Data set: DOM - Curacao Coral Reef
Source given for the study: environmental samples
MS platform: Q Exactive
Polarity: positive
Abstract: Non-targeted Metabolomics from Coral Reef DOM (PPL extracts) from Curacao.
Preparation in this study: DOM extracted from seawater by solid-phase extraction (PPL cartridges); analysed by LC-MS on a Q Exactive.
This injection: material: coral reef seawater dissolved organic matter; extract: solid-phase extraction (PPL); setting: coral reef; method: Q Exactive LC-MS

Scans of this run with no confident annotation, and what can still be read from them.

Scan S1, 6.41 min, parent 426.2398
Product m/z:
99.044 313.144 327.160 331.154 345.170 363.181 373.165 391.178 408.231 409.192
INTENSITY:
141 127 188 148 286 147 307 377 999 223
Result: By mass alone: 99.044 C5H7O2+. No confident formula. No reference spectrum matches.

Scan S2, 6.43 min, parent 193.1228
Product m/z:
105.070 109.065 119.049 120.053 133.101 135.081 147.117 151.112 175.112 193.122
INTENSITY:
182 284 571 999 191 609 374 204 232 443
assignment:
[C8H9+ (C4H8O2 lost)] [C7H9O+ (C5H8O lost)] [C8H7O+ (C4H10O lost)] - [C10H13+ (C2H4O2 lost)] [C9H11O+ (C3H6O lost)] [C11H15+ (CH2O2 lost)] [C10H15O+ (C2H2O lost)] [C12H15O+ (H2O lost)] [precursor]
Result: The ion is C12H17O2+. Possibly formed in the source.

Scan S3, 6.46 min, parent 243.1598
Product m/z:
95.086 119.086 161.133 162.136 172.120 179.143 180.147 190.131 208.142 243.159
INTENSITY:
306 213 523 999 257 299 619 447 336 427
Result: The ion is C13H23O4+.

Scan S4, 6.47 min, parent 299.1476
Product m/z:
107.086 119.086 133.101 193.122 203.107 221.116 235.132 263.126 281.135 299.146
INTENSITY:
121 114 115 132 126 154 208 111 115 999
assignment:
[C8H11+ (C5H13NaO6 lost)] [C9H11+ (C4H13NaO6 lost)] [C10H13+ (C3H11NaO6 lost)] [C12H17O2+ (CH7NaO4 lost)] [C13H15O2+ (H9NaO4 lost)] [C11H18NaO3+ (C2H6O3 lost)] - - - [precursor]
Result: Likely formula C13H24O6 ([M+Na]+, ion C13H24NaO6+). This ion alone may not settle the call.

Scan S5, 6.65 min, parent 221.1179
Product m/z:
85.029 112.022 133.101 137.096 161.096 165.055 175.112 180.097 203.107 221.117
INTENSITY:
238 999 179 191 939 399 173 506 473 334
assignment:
[C4H5O2+ (C9H12O lost)] - [C10H13+ (C3H4O3 lost)] [C9H13O+ (C4H4O2 lost)] [C11H13O+ (C2H4O2 lost)] [C9H9O3+ (C4H8 lost)] [C12H15O+ (CH2O2 lost)] - [C13H15O2+ (H2O lost)] [precursor]
Result: The ion is C13H17O3+.
Candidates for C13H16O3 [M+H]+, with the chance of each: CC(=O)C=CC12OC1(C)C=CC(=O)C2(C)C, p=0.10 | not listed, p=0.90

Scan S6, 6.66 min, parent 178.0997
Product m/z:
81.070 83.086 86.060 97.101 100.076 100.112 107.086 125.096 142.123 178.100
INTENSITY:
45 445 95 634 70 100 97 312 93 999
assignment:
[C6H9+ (C2H8ClNO lost)] [C6H11+ (C2H6ClNO lost)] [C4H8NO+ (C4H9Cl lost)] [C7H13+ (CH4ClNO lost)] [C5H10NO+ (C3H7Cl lost)] [C6H14N+ (C2H3ClO lost)] - - [C8H16NO+ (HCl lost)] [precursor]
Result: [M+H]+ of C8H16ClNO; best candidate, uncertain: 8-chlorooctanamide, NC(=O)CCCCCCCCl. Likely class: Fatty Acyls.
Candidates for C8H16ClNO [M+H]+, with the chance of each: 8-chlorooctanamide, NC(=O)CCCCCCCCl, p=0.64 | not listed, p=0.36

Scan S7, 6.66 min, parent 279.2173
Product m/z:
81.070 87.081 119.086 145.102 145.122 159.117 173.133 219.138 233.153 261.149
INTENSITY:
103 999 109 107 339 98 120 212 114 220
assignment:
[C6H9+ (C8H22O5 lost)] [C5H11O+ (C9H20O4 lost)] [C9H11+ (C5H20O5 lost)] [C11H13+ (C3H18O5 lost)] [C8H17O2+ (C6H14O3 lost)] - - - - -
Result: Tentatively CCOCC(C)OCC(C)OCC(C)OCC(C)O or a related isomer (C14H30O5, [M+H]+). Likely class: Organooxygen compounds.
Candidates for C14H30O5 [M+H]+, with the chance of each: CCOCC(C)OCC(C)OCC(C)OCC(C)O, p=0.37 | 2-[2-[2-(2-ethoxypropoxy)propoxy]propoxy]propan-1-ol, CCOC(C)COC(C)COC(C)COC(C)CO, p=0.11 | not listed, p=0.52

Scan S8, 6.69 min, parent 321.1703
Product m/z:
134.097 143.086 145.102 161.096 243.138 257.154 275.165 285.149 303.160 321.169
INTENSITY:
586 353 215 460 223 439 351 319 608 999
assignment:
- [C11H11+ (C7H14O5 lost)] [C11H13+ (C7H12O5 lost)] [C11H13O+ (C7H12O4 lost)] [C16H19O2+ (C2H6O3 lost)] [C17H21O2+ (CH2O2 + H2O lost)] [C17H23O3+ (CH2O2 lost)] [C18H21O3+ (2 H2O lost)] [C18H23O4+ (H2O lost)] [precursor]
Result: Likely formula C18H24O5 ([M+H]+, ion C18H25O5+).

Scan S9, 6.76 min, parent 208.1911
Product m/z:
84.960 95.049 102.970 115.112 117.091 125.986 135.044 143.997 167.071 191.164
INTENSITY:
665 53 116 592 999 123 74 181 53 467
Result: Likely formula C10H22O3 ([M+NH4]+, ion C10H26NO3+). Some main peaks are unassigned, so the spectrum may be mixed.

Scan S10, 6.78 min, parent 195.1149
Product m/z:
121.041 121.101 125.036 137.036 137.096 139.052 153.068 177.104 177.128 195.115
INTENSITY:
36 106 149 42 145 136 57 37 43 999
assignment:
- - [C3H10O3P+ (C5H10 lost)] [C4H10O3P+ (C4H10 lost)] - [C4H12O3P+ (C4H8 lost)] [C5H14O3P+ (C3H6 lost)] - - [precursor]
Result: Tentatively Octylphosphonic acid, CCCCCCCCP(=O)(O)O or a related isomer (C8H19O3P, [M+H]+).
Candidates for C8H19O3P [M+H]+, with the chance of each: Octylphosphonic acid, CCCCCCCCP(=O)(O)O, p=0.12 | not listed, p=0.88

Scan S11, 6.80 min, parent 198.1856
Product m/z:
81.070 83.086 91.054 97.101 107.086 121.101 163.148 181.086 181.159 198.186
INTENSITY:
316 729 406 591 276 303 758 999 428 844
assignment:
[C6H9+ (C6H15NO lost)] [C6H11+ (C6H13NO lost)] [C7H7+ (C5H17NO lost)] [C7H13+ (C5H11NO lost)] [C8H11+ (C4H13NO lost)] [C9H13+ (C3H11NO lost)] [C12H19+ (H2O + NH3 lost)] - [C12H21O+ (NH3 lost)] [precursor]
Result: The ion is C12H24NO+.

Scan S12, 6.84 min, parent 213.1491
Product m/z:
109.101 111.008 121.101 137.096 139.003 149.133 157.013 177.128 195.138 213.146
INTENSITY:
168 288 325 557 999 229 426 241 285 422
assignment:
[C8H13+ (C4H8O3 lost)] - [C9H13+ (C3H8O3 lost)] [C9H13O+ (C3H8O2 lost)] - [C11H17+ (CH2O2 + H2O lost)] - [C12H17O+ (2 H2O lost)] [C12H19O2+ (H2O lost)] [precursor]
Result: Likely formula C12H20O3 ([M+H]+, ion C12H21O3+).

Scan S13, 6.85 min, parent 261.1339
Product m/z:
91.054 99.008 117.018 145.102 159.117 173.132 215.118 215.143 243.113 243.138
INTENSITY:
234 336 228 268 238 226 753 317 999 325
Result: Ion formula probably C12H21O6+. This spectrum alone may not be enough to confirm it.

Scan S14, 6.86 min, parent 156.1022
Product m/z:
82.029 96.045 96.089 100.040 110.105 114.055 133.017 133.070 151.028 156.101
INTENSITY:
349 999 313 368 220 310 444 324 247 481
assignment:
[C4H4NO+ (C4H10O lost)] [C5H6NO+ (C3H8O lost)] - [C4H6NO2+ (C4H8 lost)] - [C5H8NO2+ (C3H6 lost)] - - - [precursor]
Result: Likely formula C8H13NO2 ([M+H]+, ion C8H14NO2+).

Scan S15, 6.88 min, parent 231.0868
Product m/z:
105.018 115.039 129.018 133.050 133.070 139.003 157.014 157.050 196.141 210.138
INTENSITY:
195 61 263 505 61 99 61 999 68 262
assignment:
[C3H5O4+ (C7H10O2 lost)] [C5H7O3+ (C5H8O3 lost)] [C5H5O4+ (C5H10O2 lost)] [C5H9O4+ (C5H6O2 lost)] - - [C6H5O5+ (C4H10O lost)] [C7H9O4+ (C3H6O2 lost)] - -
Result: Likely formula C10H14O6 ([M+H]+, ion C10H15O6+). This scan alone may not settle the call.
Candidates, with the chance of each: 5-ethoxy-3-ethoxycarbonyl-3-hydroxy-5-oxopentanoic acid, CCOC(=O)CC(O)(CC(=O)O)C(=O)OCC as [M+H-H2O]+, p=0.07 | CCOC(=O)CC(=O)CC(=O)C(=O)OCC as [M+H]+ (in silico), p=0.05 | CCOC(=O)CC(O)(CC(=O)OCC)C(=O)O as [M+H-H2O]+, p=0.04 | not listed, p=0.84

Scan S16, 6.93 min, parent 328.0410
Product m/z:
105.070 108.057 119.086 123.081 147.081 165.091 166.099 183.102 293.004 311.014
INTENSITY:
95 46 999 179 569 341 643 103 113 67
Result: Mass differences fit H2O + NH3 to 293.004. By mass alone: 123.081 C8H11O+, 119.086 C9H11+, 105.070 C8H9+. Tentative formulas, best first: C14H15ClNO4S+, score 0.42. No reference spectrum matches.

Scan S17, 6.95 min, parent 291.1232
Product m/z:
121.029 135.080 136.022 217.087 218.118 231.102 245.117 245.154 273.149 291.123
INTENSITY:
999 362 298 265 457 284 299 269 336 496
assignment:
[C7H5O2+ (C9H14O3 lost)] [C9H11O+ (C7H8O4 lost)] - [C13H13O3+ (C3H6O2 lost)] - [C14H15O3+ (C2H4O2 lost)] [C15H17O3+ (CH2O2 lost)] - - [precursor]
Result: Likely formula C16H18O5 ([M+H]+, ion C16H19O5+).

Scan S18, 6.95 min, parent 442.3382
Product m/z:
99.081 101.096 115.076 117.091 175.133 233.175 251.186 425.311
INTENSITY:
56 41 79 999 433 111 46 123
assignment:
[C6H11O+] [C6H13O+] [C6H11O2+] [C6H13O2+] [C9H19O3+] [C12H25O4+] [C12H27O5+ (C9H21NO3 lost)] [C21H45O8+ (NH3 lost)]
Result: Likely PPG (7), CC(O)COC(C)COC(C)COC(C)COC(C)COC(C)COC(C)CO (C21H44O8, [M+NH4]+). Likely class: Organooxygen compounds.
Candidates for C21H44O8 [M+NH4]+, with the chance of each: PPG (7), CC(O)COC(C)COC(C)COC(C)COC(C)COC(C)COC(C)CO, p=0.74 | CC(O)COCC(C)OCC(C)OCC(C)OCC(C)OCC(C)OCC(C)O, p=0.04 | not listed, p=0.22

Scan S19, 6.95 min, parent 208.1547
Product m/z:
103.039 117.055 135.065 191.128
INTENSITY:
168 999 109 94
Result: Likely formula C9H18O4 ([M+NH4]+, ion C9H22NO4+). Some main peaks are unassigned, so the spectrum may be mixed.

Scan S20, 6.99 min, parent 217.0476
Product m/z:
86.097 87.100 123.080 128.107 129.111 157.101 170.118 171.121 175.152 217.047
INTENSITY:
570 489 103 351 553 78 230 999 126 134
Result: No confident formula. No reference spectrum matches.

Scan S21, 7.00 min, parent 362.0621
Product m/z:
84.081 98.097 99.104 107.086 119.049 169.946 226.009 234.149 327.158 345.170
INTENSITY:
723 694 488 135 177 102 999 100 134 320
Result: By mass alone: 107.086 C8H11+, 98.097 C6H12N+, 84.081 C5H10N+. Tentative formulas, best first: C11H18NNaO9P+, score 0.24. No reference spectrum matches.

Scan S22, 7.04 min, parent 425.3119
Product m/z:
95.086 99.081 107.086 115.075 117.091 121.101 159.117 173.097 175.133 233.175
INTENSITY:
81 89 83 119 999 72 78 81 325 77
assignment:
[C7H11+] [C6H11O+] [C8H11+] [C6H11O2+] [C6H13O2+] [C9H13+] [C12H15+] [C12H13O+] [C9H19O3+] [C12H25O4+ (C9H20O4 lost)]
Result: [M+H]+ of C21H44O8; probably PPG (7), CC(O)COC(C)COC(C)COC(C)COC(C)COC(C)COC(C)CO or a near isomer. Likely class: Organooxygen compounds.
Candidates for C21H44O8 [M+H]+, with the chance of each: PPG (7), CC(O)COC(C)COC(C)COC(C)COC(C)COC(C)COC(C)CO, p=0.29 | CC(O)COCC(C)OCC(C)OCC(C)OCC(C)OCC(C)OCC(C)O, p=0.05 | OCCCOCCCOCCCOCCCOCCCOCCCOCCCO, p=0.04 | not listed, p=0.62

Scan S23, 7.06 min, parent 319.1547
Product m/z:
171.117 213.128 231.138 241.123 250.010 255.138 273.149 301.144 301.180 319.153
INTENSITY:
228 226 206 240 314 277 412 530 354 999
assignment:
[C13H15+ (C5H8O5 lost)] [C15H17O+ (C3H6O4 lost)] [C15H19O2+ (C3H4O3 lost)] [C16H17O2+ (C2H6O3 lost)] - [C17H19O2+ (CH2O2 + H2O lost)] [C17H21O3+ (CH2O2 lost)] [C18H21O4+ (H2O lost)] - [precursor]
Result: Likely formula C18H22O5 ([M+H]+, ion C18H23O5+).

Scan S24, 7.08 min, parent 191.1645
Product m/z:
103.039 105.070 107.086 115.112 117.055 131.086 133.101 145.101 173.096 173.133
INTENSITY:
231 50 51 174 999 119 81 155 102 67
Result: Ion formula probably C10H23O3+. Some main peaks are unassigned, so the spectrum may be mixed.

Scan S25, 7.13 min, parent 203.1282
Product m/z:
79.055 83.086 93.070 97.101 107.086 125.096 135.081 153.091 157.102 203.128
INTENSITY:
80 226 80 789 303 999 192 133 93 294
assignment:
[C6H7+ (C4H12O4 lost)] [C6H11+ (C4H8O4 lost)] [C7H9+ (C3H10O4 lost)] [C7H13+ (C3H6O4 lost)] [C8H11+ (C2H8O4 lost)] [C8H13O+ (C2H6O3 lost)] [C9H11O+ (CH8O3 lost)] [C9H13O2+ (CH6O2 lost)] - [precursor]
Result: Tentatively COC(=O)CCCCCCCC(=O)O or a related isomer (C10H18O4, [M+H]+).
Candidates for C10H18O4 [M+H]+, with the chance of each: COC(=O)CCCCCCCC(=O)O, p=0.47 | Sebacic acid, O=C(O)CCCCCCCCC(=O)O, p=0.09 | not listed, p=0.44

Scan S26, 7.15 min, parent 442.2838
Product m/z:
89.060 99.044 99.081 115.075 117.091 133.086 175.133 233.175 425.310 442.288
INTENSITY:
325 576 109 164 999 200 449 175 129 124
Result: By mass alone: 133.086 C6H13O3+, 117.091 C6H13O2+, 115.075 C6H11O2+, 99.081 C6H11O+, 99.044 C5H7O2+, 89.060 C4H9O2+. Tentative formulas, best first: C20H44NO7S+, score 0.10. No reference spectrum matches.

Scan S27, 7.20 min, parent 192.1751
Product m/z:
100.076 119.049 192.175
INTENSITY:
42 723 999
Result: Ion formula probably C13H22N+.

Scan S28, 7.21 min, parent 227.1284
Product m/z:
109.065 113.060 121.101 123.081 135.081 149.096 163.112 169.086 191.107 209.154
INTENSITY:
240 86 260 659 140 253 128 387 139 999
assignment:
[C7H9O+ (C5H10O3 lost)] [C6H9O2+ (C6H10O2 lost)] [C9H13+ (C3H6O4 lost)] [C8H11O+ (C4H8O3 lost)] [C9H11O+ (C3H8O3 lost)] [C10H13O+ (C2H6O3 lost)] [C11H15O+ (CH2O2 + H2O lost)] [C9H13O3+ (C3H6O lost)] [C12H15O2+ (2 H2O lost)] -
Result: Likely formula C12H18O4 ([M+H]+, ion C12H19O4+).

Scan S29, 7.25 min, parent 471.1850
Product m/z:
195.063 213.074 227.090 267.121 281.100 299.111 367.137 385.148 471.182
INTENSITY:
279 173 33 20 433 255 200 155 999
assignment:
[C8H12NaO4+] [C8H14NaO5+] [C9H16NaO5+] [C12H20NaO5+] [C12H18NaO6+ (C8H14O5 lost)] [C12H20NaO7+ (C8H12O4 lost)] [C16H24NaO8+ (C4H8O3 lost)] [C16H26NaO9+ (C4H6O2 lost)] [precursor]
Result: Likely CC(O)CC(=O)OC(C)CC(=O)OC(C)CC(=O)OC(C)CC(=O)OC(C)CC(=O)O (C20H32O11, [M+Na]+). Likely class: Carboxylic acids and derivatives.
Candidates for C20H32O11 [M+Na]+, with the chance of each: CC(O)CC(=O)OC(C)CC(=O)OC(C)CC(=O)OC(C)CC(=O)OC(C)CC(=O)O, p=0.78 | not listed, p=0.22

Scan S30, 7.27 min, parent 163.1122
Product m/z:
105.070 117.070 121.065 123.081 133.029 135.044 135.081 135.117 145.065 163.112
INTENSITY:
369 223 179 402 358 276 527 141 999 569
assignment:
[C8H9+ (C3H6O lost)] [C9H9+ (C2H6O lost)] [C8H9O+ (C3H6 lost)] [C8H11O+ (C3H4 lost)] - - [C9H11O+ (C2H4 lost)] [C10H15+ (CO lost)] - [precursor]
Result: The ion is C11H15O+.

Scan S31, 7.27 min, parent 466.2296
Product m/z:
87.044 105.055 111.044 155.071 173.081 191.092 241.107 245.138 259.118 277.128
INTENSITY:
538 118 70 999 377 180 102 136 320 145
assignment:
[C4H7O2+] [C4H9O3+] [C6H7O2+] [C8H11O3+] [C8H13O4+] [C8H15O5+] [C12H17O5+] [C12H21O5+] [C12H19O6+] [C12H21O7+ (C8H15NO4 lost)]
Result: Likely CC(O)CC(=O)OC(C)CC(=O)OC(C)CC(=O)OC(C)CC(=O)OC(C)CC(=O)O (C20H32O11, [M+NH4]+). Likely class: Carboxylic acids and derivatives.
Candidates for C20H32O11 [M+NH4]+, with the chance of each: CC(O)CC(=O)OC(C)CC(=O)OC(C)CC(=O)OC(C)CC(=O)OC(C)CC(=O)O, p=0.72 | not listed, p=0.28

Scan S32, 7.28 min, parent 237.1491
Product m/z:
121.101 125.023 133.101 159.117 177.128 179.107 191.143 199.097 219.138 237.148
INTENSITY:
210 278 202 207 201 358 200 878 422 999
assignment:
[C9H13+ (C5H8O3 lost)] [C6H5O3+ (C8H16 lost)] [C10H13+ (C4H8O3 lost)] [C12H15+ (C2H6O3 lost)] [C12H17O+ (C2H4O2 lost)] [C11H15O2+ (C3H6O lost)] [C13H19O+ (CH2O2 lost)] - [C14H19O2+ (H2O lost)] [precursor]
Result: The ion is C14H21O3+.

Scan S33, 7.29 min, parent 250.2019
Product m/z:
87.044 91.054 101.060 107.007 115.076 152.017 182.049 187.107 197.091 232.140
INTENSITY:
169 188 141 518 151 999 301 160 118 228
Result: No confident formula. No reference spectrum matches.

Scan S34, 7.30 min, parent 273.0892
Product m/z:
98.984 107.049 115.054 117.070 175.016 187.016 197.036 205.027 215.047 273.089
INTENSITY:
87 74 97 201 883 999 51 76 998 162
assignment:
[C2H4KO2+ (C12H14O lost)] [C7H7O+ (C7H11KO2 lost)] [C9H7+ (C5H11KO3 lost)] [C9H9+ (C5H9KO3 lost)] [C8H8KO2+ (C6H10O lost)] [C9H8KO2+ (C5H10O lost)] [C11H10KO+ (C3H8O2 lost)] [C9H10KO3+ (C5H8 lost)] [C11H12KO2+ (C3H6O lost)] [precursor]
Result: Ion formula probably C14H18KO3+. This ion alone may not settle the call.
